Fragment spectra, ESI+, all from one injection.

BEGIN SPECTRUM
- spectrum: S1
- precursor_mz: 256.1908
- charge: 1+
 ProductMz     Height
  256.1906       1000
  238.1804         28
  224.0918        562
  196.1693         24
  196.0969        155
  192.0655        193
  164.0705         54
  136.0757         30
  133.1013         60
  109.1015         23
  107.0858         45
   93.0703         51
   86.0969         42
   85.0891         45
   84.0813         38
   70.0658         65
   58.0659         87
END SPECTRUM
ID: Best ion formula, uncertain: C14H26NO3+. A better scan would help confirm this. Observed at 4.7 min.

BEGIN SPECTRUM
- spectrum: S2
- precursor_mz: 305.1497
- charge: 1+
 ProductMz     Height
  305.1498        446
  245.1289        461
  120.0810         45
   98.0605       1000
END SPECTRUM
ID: C16H21N2O4+; most likely C16H20N2O4 as [M+H]+. No structure assigned. Class: Carboxylic acids and derivatives. Observed at 4.8 min.
Assigned peaks: 305.1498 = C16H21N2O4+ precursor; 245.1289 = C14H17N2O2+ (loss of C2H4O2); 120.0810 = C8H10N+ (loss of C8H11NO4); 98.0605 = C5H8NO+
Possible structures (probability): CNC(CCC(=O)O)C(=O)NC(Cc1ccccc1)C(=O)OC as [M+H-H2O]+: 0.08; COC(=O)C(Cc1ccccc1)NC(=O)C1CCC(=O)N1C as [M+H]+ (in silico): 0.03; not listed: 0.89

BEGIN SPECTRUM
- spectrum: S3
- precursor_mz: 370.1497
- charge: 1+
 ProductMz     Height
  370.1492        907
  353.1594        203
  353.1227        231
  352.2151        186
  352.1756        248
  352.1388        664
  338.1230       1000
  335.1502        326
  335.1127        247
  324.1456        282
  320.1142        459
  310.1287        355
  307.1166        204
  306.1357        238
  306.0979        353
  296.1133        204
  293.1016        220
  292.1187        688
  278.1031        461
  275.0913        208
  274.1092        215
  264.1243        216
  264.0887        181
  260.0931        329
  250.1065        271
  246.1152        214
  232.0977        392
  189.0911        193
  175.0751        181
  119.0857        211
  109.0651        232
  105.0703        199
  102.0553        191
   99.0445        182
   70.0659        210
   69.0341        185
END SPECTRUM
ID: The ion is C17H24NO8+. Observed at 4.9 min.
Assigned peaks: 370.1492 = C17H24NO8+ precursor; 335.1127 = C17H19O7+ (loss of H2O + NH3); 324.1456 = C16H22NO6+ (loss of CH2O2); 320.1142 = C16H18NO6+ (loss of CH6O2); 310.1287 = C15H20NO6+ (loss of C2H4O2); 306.0979 = C15H16NO6+ (loss of C2H8O2); 296.1133 = C14H18NO6+ (loss of C3H6O2); 292.1187 = C15H18NO5+ (loss of C2H6O3); 278.1031 = C14H16NO5+ (loss of C3H8O3); 275.0913 = C15H15O5+ (loss of C2H9NO3); 264.1243 = C14H18NO4+ (loss of C3H6O4); 260.0931 = C14H14NO4+ (loss of C3H10O4); 232.0977 = C13H14NO3+ (loss of C4H10O5); 189.0911 = C12H13O2+ (loss of C5H11NO6); 175.0751 = C11H11O2+ (loss of C6H13NO6); 119.0857 = C9H11+; 109.0651 = C7H9O+; 105.0703 = C8H9+; 102.0553 = C4H8NO2+; 99.0445 = C5H7O2+; 70.0659 = C4H8N+; 69.0341 = C4H5O+

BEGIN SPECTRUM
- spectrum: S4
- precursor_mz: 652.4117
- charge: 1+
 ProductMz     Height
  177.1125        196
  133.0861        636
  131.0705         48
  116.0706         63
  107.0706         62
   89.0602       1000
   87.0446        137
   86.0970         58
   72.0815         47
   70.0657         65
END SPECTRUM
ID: [M+NH4]+ of C28H58O15, probably HO-PEG14-OH, OCCOCCOCCOCCOCCOCCOCCOCCOCCOCCOCCOCCOCCOCCO. Class: Organooxygen compounds. Observed at 4.8 min.
Assigned peaks: 177.1125 = C8H17O4+ (*CCOCCOCCOCCO); 133.0861 = C6H13O3+ (*CCOCCOCCO); 131.0705 = C6H11O3+; 107.0706 = C4H11O3+ (*OCCOCCO); 89.0602 = C4H9O2+ (*CCOCCO); 87.0446 = C4H7O2+
Possible structures for C28H58O15 [M+NH4]+ (probability): HO-PEG14-OH, OCCOCCOCCOCCOCCOCCOCCOCCOCCOCCOCCOCCOCCOCCO: 0.82; not listed: 0.18

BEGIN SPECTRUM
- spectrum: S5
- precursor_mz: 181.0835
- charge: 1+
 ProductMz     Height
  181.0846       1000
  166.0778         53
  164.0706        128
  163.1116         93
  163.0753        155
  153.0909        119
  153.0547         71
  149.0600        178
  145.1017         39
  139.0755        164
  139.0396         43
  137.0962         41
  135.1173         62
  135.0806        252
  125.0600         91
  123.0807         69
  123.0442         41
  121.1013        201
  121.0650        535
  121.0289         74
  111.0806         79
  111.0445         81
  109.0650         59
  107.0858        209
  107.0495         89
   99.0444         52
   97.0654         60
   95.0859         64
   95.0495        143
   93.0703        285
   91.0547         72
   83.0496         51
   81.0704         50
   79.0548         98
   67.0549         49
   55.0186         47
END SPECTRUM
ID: Best ion formula, uncertain: C8H14NaO3+. Observed at 4.9 min.
Assigned peaks: 181.0846 = C8H14NaO3+ precursor; 139.0755 = C8H11O2+ (loss of H3NaO); 125.0600 = C7H9O2+ (loss of CH5NaO); 123.0807 = C8H11O+ (loss of H3NaO2); 121.0650 = C8H9O+ (loss of H5NaO2); 111.0806 = C7H11O+ (loss of CH3NaO2); 111.0445 = C6H7O2+ (loss of C2H7NaO); 109.0650 = C7H9O+ (loss of CH5NaO2); 107.0858 = C8H11+ (loss of H3NaO3); 107.0495 = C7H7O+ (loss of CH7NaO2); 99.0444 = C5H7O2+ (loss of C3H7NaO); 97.0654 = C6H9O+ (loss of C2H5NaO2); 95.0859 = C7H11+ (loss of CH3NaO3); 95.0495 = C6H7O+ (loss of C2H7NaO2); 93.0703 = C7H9+ (loss of CH5NaO3); 91.0547 = C7H7+ (loss of CH7NaO3); 83.0496 = C5H7O+ (loss of C3H7NaO2); 81.0704 = C6H9+ (loss of C2H5NaO3); 79.0548 = C6H7+ (loss of C2H7NaO3); 67.0549 = C5H7+ (loss of C3H7NaO3); 55.0186 = C3H3O+ (loss of C5H11NaO2)

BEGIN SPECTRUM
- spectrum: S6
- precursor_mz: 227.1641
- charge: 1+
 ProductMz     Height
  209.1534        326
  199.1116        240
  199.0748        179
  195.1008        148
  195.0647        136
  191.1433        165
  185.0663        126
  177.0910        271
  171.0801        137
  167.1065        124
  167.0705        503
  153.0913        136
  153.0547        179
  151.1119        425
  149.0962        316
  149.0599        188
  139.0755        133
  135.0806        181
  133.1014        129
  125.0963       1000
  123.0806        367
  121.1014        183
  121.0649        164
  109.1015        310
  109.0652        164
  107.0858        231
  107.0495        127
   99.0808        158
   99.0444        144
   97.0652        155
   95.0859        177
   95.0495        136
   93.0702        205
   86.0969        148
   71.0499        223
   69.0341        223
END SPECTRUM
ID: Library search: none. No confident formula. Mass differences fit H2O to 209.1534, 2 H2O to 191.1433. Low-mass fragments fit 151.1119 C10H15O+, 125.0963 C8H13O+, 123.0806 C8H11O+, 121.1014 C9H13+, 109.1015 C8H13+, 109.0652 C7H9O+, 107.0858 C8H11+, 99.0808 C6H11O+, 99.0444 C5H7O2+, 97.0652 C6H9O+, 95.0859 C7H11+, 95.0495 C6H7O+, 93.0702 C7H9+, 69.0341 C4H5O+. Observed at 4.9 min.

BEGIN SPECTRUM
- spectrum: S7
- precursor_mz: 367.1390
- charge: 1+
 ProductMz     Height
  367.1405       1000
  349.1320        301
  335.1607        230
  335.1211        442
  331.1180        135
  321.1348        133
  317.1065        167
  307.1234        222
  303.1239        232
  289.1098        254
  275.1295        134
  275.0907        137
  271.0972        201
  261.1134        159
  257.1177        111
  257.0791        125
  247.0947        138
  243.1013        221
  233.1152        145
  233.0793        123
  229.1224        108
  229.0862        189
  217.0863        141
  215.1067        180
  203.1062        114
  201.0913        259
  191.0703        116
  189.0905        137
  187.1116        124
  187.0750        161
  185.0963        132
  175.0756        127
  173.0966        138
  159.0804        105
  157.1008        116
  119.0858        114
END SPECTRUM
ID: C18H23O8+; most likely C18H22O8 as [M+H]+. No structure assigned. A better scan would help confirm this. Observed at 4.8 min.
Assigned peaks: 367.1405 = C18H23O8+ precursor; 331.1180 = C18H19O6+ (loss of 2 H2O); 321.1348 = C17H21O6+ (loss of CH2O2); 303.1239 = C17H19O5+ (loss of CH2O2 + H2O); 275.1295 = C16H19O4+ (loss of C2H4O4); 271.0972 = C16H15O4+ (loss of C2H8O4); 261.1134 = C15H17O4+ (loss of C3H6O4); 257.1177 = C16H17O3+ (loss of C2H6O5); 243.1013 = C15H15O3+ (loss of C3H8O5); 229.1224 = C15H17O2+ (loss of C3H6O6); 229.0862 = C14H13O3+ (loss of C4H10O5); 217.0863 = C13H13O3+ (loss of C5H10O5); 215.1067 = C14H15O2+ (loss of C4H8O6); 201.0913 = C13H13O2+ (loss of C5H10O6); 191.0703 = C11H11O3+ (loss of C7H12O5); 187.1116 = C13H15O+ (loss of C5H8O7); 187.0750 = C12H11O2+ (loss of C6H12O6); 185.0963 = C13H13O+ (loss of C5H10O7); 175.0756 = C11H11O2+ (loss of C7H12O6); 173.0966 = C12H13O+ (loss of C6H10O7); 159.0804 = C11H11O+; 157.1008 = C12H13+; 119.0858 = C9H11+

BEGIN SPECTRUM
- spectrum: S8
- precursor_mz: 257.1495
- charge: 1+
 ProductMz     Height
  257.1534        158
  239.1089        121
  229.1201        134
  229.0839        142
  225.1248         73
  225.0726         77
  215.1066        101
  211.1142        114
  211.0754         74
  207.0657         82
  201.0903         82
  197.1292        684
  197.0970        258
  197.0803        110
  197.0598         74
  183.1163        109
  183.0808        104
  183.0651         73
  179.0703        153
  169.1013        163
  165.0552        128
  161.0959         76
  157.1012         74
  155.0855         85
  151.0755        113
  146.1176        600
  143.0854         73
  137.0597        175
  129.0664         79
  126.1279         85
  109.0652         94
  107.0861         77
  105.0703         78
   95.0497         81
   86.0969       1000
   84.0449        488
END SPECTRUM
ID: C12H21N2O4+; most likely C12H20N2O4 as [M+H]+. No structure assigned. Class: Carboxylic acids and derivatives. Observed at 4.9 min.
Assigned peaks: 225.1248 = C11H17N2O3+ (loss of CH4O); 197.1292 = C10H17N2O2+ (loss of C2H4O2); 183.0651 = C9H11O4+ (loss of C3H10N2); 179.0703 = C10H11O3+ (loss of C2H10N2O); 165.0552 = C9H9O3+ (loss of C3H12N2O); 161.0959 = C11H13O+ (loss of CH8N2O3); 151.0755 = C9H11O2+ (loss of C3H10N2O2); 146.1176 = C7H16NO2+ (loss of C5H5NO2); 143.0854 = C11H11+ (loss of CH10N2O4); 137.0597 = C8H9O2+ (loss of C4H12N2O2); 129.0664 = C5H9N2O2+ (loss of C7H12O2); 126.1279 = C8H16N+ (loss of C4H5NO4); 109.0652 = C7H9O+ (loss of C5H12N2O3); 107.0861 = C8H11+ (loss of C4H10N2O4); 105.0703 = C8H9+ (loss of C4H12N2O4); 95.0497 = C6H7O+ (loss of C6H14N2O3); 86.0969 = C5H12N+ (loss of C7H9NO4); 84.0449 = C4H6NO+ (loss of C8H15NO3)

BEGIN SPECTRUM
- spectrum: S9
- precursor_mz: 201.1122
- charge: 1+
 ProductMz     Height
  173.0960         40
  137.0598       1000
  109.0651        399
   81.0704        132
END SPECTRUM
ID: C10H17O4+; most likely C10H16O4 as [M+H]+. No structure assigned. Observed at 4.9 min.
Assigned peaks: 137.0598 = C8H9O2+ (loss of C2H8O2); 109.0651 = C7H9O+ (loss of C3H8O3); 81.0704 = C6H9+ (loss of C4H8O4)

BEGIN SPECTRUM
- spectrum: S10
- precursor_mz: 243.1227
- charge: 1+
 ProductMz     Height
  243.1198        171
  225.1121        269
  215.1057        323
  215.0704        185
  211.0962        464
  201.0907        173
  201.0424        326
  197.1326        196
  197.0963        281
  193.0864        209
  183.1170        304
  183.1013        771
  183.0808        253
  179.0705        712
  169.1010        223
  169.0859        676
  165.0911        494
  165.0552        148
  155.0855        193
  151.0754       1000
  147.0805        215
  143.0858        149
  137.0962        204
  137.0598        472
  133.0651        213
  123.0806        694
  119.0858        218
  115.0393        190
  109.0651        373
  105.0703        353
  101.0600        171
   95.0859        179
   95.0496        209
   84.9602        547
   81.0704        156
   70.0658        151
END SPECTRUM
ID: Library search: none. No confident formula. Mass differences fit H2O to 225.1121, CH4O to 211.0962, C2H4O2 to 183.1013, C6H10O5 to 81.0704. Low-mass fragments fit 137.0962 C9H13O+, 123.0806 C8H11O+, 119.0858 C9H11+, 115.0393 C5H7O3+, 109.0651 C7H9O+, 105.0703 C8H9+, 101.0600 C5H9O2+, 95.0859 C7H11+, 95.0496 C6H7O+, 81.0704 C6H9+, 70.0658 C4H8N+. Observed at 4.9 min.

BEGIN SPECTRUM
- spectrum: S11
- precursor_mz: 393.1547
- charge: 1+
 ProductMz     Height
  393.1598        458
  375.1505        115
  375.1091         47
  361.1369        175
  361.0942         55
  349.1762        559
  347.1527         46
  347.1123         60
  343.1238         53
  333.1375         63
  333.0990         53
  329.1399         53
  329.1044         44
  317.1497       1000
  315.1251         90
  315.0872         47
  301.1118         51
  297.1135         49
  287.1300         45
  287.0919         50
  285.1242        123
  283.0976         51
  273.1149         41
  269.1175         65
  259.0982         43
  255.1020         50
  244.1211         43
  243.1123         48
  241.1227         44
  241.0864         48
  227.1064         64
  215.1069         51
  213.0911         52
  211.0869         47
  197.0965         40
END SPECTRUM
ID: The ion is C20H25O8+. A better scan would help confirm this. Much of the strong signal is not assigned to this ion. Observed at 4.8 min.

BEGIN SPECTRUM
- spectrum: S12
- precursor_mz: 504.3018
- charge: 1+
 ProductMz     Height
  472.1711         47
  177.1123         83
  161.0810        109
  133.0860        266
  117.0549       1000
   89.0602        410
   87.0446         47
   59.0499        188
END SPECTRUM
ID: [M+NH4]+ of C21H42O12, probably COC(=O)COCCOCCOCCOCCOCCOCCOCCOCCOCCO. Class: Carboxylic acids and derivatives. Observed at 4.8 min.
Assigned peaks: 177.1123 = C8H17O4+ (*CCOCCOCCOCCO); 161.0810 = C7H13O4+; 133.0860 = C6H13O3+ (*CCOCCOCCO); 117.0549 = C5H9O3+; 89.0602 = C4H9O2+ (*CCOCCO); 87.0446 = C4H7O2+; 59.0499 = C3H7O+
Possible structures for C21H42O12 [M+NH4]+ (probability): COC(=O)COCCOCCOCCOCCOCCOCCOCCOCCOCCO: 0.77; not listed: 0.23

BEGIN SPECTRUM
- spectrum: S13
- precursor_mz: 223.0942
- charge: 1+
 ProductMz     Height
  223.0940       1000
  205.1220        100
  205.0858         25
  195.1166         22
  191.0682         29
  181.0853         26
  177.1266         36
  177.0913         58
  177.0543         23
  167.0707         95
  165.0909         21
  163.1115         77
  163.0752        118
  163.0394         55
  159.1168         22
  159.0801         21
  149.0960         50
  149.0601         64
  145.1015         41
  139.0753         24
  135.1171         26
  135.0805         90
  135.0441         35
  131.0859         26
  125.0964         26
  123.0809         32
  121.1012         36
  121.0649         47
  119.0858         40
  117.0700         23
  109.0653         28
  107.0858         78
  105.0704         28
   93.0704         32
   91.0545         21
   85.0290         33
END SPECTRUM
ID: Best ion formula, uncertain: C10H16NaO4+. Observed at 4.7 min.
Assigned peaks: 223.0940 = C10H16NaO4+ precursor; 191.0682 = C9H12NaO3+ (loss of CH4O); 167.0707 = C9H11O3+ (loss of CH5NaO); 165.0909 = C10H13O2+ (loss of H3NaO2); 163.0752 = C10H11O2+ (loss of H5NaO2); 149.0960 = C10H13O+ (loss of H3NaO3); 149.0601 = C9H9O2+ (loss of CH7NaO2); 139.0753 = C8H11O2+ (loss of C2H5NaO2); 135.0805 = C9H11O+ (loss of CH5NaO3); 135.0441 = C8H7O2+ (loss of C2H9NaO2); 131.0859 = C10H11+ (loss of H5NaO4); 125.0964 = C8H13O+ (loss of C2H3NaO3); 123.0809 = C8H11O+ (loss of C2H5NaO3); 121.1012 = C9H13+ (loss of CH3NaO4); 121.0649 = C8H9O+ (loss of C2H7NaO3); 119.0858 = C9H11+ (loss of CH5NaO4); 117.0700 = C9H9+ (loss of CH7NaO4); 109.0653 = C7H9O+ (loss of C3H7NaO3); 107.0858 = C8H11+ (loss of C2H5NaO4); 105.0704 = C8H9+ (loss of C2H7NaO4); 93.0704 = C7H9+ (loss of C3H7NaO4); 91.0545 = C7H7+ (loss of C3H9NaO4); 85.0290 = C4H5O2+ (loss of C6H11NaO2)

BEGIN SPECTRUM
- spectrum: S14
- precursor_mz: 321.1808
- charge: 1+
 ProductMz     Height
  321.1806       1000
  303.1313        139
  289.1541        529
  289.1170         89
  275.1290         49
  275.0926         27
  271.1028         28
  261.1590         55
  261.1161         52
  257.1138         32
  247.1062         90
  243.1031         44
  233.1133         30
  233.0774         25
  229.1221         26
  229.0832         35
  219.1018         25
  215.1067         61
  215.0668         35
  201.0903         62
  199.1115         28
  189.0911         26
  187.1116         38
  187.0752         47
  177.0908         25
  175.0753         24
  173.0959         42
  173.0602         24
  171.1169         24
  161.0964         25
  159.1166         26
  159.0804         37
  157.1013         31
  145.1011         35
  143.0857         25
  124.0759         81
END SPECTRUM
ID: Best ion formula, uncertain: C17H25N2O4+. This ion alone may not settle the call. Observed at 4.8 min.

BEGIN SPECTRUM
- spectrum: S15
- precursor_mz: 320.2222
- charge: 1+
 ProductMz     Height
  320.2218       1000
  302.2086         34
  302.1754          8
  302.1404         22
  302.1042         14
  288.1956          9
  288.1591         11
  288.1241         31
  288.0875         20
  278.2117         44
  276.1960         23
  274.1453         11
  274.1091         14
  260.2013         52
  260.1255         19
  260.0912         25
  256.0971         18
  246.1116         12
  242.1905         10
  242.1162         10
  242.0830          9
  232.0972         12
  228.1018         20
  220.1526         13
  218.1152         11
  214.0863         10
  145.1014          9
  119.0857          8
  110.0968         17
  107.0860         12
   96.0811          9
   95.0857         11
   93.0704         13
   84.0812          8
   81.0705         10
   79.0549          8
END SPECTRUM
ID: The ion is C19H30NO3+. Observed at 4.7 min.

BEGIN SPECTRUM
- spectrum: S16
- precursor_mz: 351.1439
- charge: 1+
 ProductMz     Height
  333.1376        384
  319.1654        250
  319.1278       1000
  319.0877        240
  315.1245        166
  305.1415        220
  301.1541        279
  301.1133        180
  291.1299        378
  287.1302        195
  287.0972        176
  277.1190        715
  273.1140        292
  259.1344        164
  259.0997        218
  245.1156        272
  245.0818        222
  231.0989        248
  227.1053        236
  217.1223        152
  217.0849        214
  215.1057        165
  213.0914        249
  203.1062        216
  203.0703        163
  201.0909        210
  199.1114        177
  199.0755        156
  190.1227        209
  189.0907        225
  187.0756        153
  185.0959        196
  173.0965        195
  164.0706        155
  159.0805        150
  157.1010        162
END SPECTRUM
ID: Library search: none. No confident formula. Mass differences fit 2 H2O to 315.1245, C6H10O5 to 189.0907. Low-mass fragments fit 159.0805 C11H11O+. Observed at 4.7 min.

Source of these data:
Source given for the study: environmental samples
Study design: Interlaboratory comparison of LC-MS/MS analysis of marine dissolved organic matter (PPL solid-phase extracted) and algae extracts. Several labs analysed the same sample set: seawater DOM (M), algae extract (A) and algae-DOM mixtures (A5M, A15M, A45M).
Sample metadata: material: algae extract 45% in marine DOM; method: laboratory 7; extract: PPL solid-phase extraction
Project: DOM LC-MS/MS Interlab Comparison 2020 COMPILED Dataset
